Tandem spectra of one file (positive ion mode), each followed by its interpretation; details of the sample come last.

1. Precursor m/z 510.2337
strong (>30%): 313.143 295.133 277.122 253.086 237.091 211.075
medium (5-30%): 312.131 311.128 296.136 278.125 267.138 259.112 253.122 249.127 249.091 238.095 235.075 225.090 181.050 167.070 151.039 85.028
Ion C25H36NO10+, likely [M+NH4]+ of C25H32O10; structure open. Observed at 3.1 min.
Peak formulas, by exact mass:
- 313.143 C19H21O4+
- 277.122 C19H17O2+
- 267.138 C18H19O2+
- 259.112 C19H15O+
- 253.122 C17H17O2+
- 253.086 C16H13O3+
- 249.127 C18H17O+
- 249.091 C17H13O2+
- 237.091 C16H13O2+
- 235.075 C16H11O2+
- 225.090 C15H13O2+
- 211.075 C14H11O2+
- 181.050 C9H9O4+
- 167.070 C9H11O3+
- 151.039 C8H7O3+
- 85.028 C4H5O2+

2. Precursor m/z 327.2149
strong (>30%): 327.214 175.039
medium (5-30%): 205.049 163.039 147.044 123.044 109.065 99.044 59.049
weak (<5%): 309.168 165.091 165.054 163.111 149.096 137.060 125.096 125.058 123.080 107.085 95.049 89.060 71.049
Small ions: 165.091 C10H13O2+, 163.111 C11H15O+, 149.096 C10H13O+, 137.060 C8H9O2+, 123.080 C8H11O+, 123.044 C7H7O2+, 109.065 C7H9O+, 107.085 C8H11+, 99.044 C5H7O2+, 95.049 C6H7O+, 89.060 C4H9O2+, 71.049 C4H7O+, 59.049 C3H7O+. No confident formula. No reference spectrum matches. Observed at 3.1 min.

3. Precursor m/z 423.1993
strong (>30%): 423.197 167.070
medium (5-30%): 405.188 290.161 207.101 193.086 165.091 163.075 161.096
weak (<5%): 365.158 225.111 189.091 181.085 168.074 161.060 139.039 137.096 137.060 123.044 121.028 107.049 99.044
Losses from the precursor: H2O to 405.188. Small ions: 167.070 C9H11O3+, 165.091 C10H13O2+, 139.039 C7H7O3+, 137.096 C9H13O+, 137.060 C8H9O2+, 123.044 C7H7O2+, 107.049 C7H7O+, 99.044 C5H7O2+. Ranked ion formulas (unconfirmed): C20H32NaO8+ 0.37. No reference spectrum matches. Observed at 3.2 min.

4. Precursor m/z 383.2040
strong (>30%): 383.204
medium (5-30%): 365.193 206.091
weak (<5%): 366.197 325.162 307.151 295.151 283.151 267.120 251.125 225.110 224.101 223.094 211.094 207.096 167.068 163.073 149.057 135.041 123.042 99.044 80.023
Ion C18H32NaO7+, likely [M+Na]+ of C18H32O7; structure open. A better scan would help confirm this. Observed at 3.2 min.
Peak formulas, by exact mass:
- 383.204 C18H32NaO7+ precursor
- 365.193 C18H30NaO6+ loss of H2O
- 325.162 C15H26NaO6+ loss of C3H6O
- 307.151 C15H24NaO5+ loss of C3H8O2
- 295.151 C14H24NaO5+ loss of C4H8O2
- 283.151 C13H24NaO5+
- 267.120 C12H20NaO5+
- 251.125 C12H20NaO4+
- 225.110 C10H18NaO4+
- 223.094 C10H16NaO4+
- 211.094 C9H16NaO4+
- 167.068 C7H12NaO3+
- 163.073 C8H12NaO2+
- 149.057 C7H10NaO2+
- 135.041 C6H8NaO2+
- 123.042 C5H8NaO2+
- 99.044 C5H7O2+

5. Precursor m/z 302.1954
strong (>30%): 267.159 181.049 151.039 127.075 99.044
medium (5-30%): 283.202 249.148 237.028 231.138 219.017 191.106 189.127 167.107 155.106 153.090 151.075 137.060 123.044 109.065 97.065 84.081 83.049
Ion C15H28NO5+, likely [M+NH4]+ of C15H24O5; structure open. Observed at 3.2 min.
Peak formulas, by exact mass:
- 267.159 C15H23O4+ loss of H2O + NH3
- 249.148 C15H21O3+ loss of 2 H2O + NH3
- 231.138 C15H19O2+ loss of H9NO3
- 191.106 C12H15O2+
- 189.127 C13H17O+
- 167.107 C10H15O2+
- 155.106 C9H15O2+
- 153.090 C9H13O2+
- 151.075 C9H11O2+
- 151.039 C8H7O3+
- 137.060 C8H9O2+
- 127.075 C7H11O2+
- 123.044 C7H7O2+
- 109.065 C7H9O+
- 99.044 C5H7O2+
- 97.065 C6H9O+
- 83.049 C5H7O+

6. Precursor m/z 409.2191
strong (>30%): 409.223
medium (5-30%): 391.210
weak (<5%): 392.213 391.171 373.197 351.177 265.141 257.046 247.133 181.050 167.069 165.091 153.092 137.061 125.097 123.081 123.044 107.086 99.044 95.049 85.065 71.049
Losses from the precursor: 2 H2O to 373.197. Small ions: 123.081 C8H11O+, 123.044 C7H7O2+, 99.044 C5H7O2+, 95.049 C6H7O+, 85.065 C5H9O+. No confident formula. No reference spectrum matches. Observed at 3.1 min.

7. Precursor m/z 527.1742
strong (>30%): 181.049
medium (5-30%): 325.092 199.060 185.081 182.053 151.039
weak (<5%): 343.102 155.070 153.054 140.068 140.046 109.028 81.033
[M+H]+ of C24H30O13; a weak lead is COc1cc(C(=O)OCC2OC(Oc3cc(OC)c(OC)c(OC)c3)C(O)C(O)C2O)cc(OC)c1O or something close to it. Class: Tannins. Observed at 3.1 min.
Ranked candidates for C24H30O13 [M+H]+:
- COc1cc(C(=O)OCC2OC(Oc3cc(OC)c(OC)c(OC)c3)C(O)C(O)C2O)cc(OC)c1O, p=0.12
- COc1cc(OC)c(OC2OC(COC(=O)c3cc(OC)c(O)c(OC)c3)C(O)C(O)C2O)c(OC)c1 (in silico), p=0.04
- other, p=0.84
Peak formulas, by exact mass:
- 325.092 C15H17O8+
- 199.060 C9H11O5+
- 185.081 C9H13O4+
- 181.049 C9H9O4+
- 151.039 C8H7O3+

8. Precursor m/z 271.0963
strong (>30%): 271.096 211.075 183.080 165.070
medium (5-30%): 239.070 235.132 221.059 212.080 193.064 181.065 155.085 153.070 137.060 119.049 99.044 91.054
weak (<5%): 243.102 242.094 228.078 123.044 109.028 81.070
[M+H]+ of C16H14O4; a weak lead is COc1cc(C=Cc2ccc(O)c(C=O)c2)ccc1O or something close to it. Observed at 3.1 min.
Ranked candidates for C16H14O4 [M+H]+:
- COc1cc(C=Cc2ccc(O)c(C=O)c2)ccc1O, p=0.12
- COc1cc(C=Cc2ccc(O)cc2)cc(C=O)c1O (in silico), p=0.05
- other, p=0.83
Peak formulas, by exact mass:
- 271.096 C16H15O4+ precursor
- 243.102 C15H15O3+ loss of CO
- 239.070 C15H11O3+ loss of CH4O
- 228.078 C14H12O3+•
- 221.059 C15H9O2+ loss of CH6O2
- 211.075 C14H11O2+ loss of C2H4O2
- 193.064 C14H9O+ loss of C2H6O3
- 183.080 C13H11O+ loss of C3H4O3
- 181.065 C13H9O+ loss of C3H6O3
- 165.070 C13H9+
- 155.085 C12H11+
- 153.070 C12H9+
- 137.060 C8H9O2+
- 123.044 C7H7O2+
- 119.049 C8H7O+
- 109.028 C6H5O2+
- 99.044 C5H7O2+
- 91.054 C7H7+
- 81.070 C6H9+

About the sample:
Source given for the study: built environment
MS platform: Q Exactive
Material: plastic surface swab
Surface location: couch
Setting: office building
Extract: 50% ethanol
Method: C18 positive ESI Q Exactive Plus
Project: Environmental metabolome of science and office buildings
